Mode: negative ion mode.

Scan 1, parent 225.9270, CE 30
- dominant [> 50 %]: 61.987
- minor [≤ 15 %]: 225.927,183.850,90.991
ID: Likely inorganic or metal-containing ion. This scan alone may not settle the call. Observed at 8.8 min.

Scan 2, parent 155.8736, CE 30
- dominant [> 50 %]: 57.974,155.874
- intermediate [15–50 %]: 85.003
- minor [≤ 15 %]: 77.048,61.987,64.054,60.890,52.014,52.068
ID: Likely inorganic or metal-containing ion. Observed at 8.9 min.

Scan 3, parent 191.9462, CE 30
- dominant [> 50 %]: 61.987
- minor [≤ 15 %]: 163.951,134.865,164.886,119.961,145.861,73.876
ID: Likely inorganic or metal-containing ion. Observed at 8.9 min.

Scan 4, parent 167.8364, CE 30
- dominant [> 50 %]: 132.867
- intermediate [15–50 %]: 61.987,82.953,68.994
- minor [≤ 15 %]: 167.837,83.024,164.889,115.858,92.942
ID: Likely inorganic or metal-containing ion. Observed at 8.8 min.

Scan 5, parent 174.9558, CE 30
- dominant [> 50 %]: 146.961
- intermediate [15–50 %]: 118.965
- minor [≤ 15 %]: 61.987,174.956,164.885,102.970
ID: Likely inorganic or metal-containing ion. Observed at 8.9 min.

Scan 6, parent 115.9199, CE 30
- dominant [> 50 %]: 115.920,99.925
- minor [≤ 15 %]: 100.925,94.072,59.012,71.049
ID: Likely inorganic or metal-containing ion. This scan alone may not settle the call. Observed at 8.8 min.

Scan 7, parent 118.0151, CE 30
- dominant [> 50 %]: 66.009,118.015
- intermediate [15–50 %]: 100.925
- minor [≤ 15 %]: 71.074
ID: Tentative composition C3H4NO4-. This scan alone may not settle the call. The spectrum may be mixed. Observed at 8.9 min.

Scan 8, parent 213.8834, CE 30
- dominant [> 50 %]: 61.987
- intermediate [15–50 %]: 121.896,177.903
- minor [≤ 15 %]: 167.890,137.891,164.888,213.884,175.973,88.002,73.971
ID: Likely inorganic or metal-containing ion. Observed at 8.9 min.

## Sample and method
Species: Homo sapiens
Instrument: Thermo Q Exactive Orbitrap
Material: cultured cells
Time: 24 h
Strain: T24 bladder cancer cell line
Method: negative mode, reversed phase
Treatment: normoxia (control)
Sample metadata: sample source: T24 cells
Title: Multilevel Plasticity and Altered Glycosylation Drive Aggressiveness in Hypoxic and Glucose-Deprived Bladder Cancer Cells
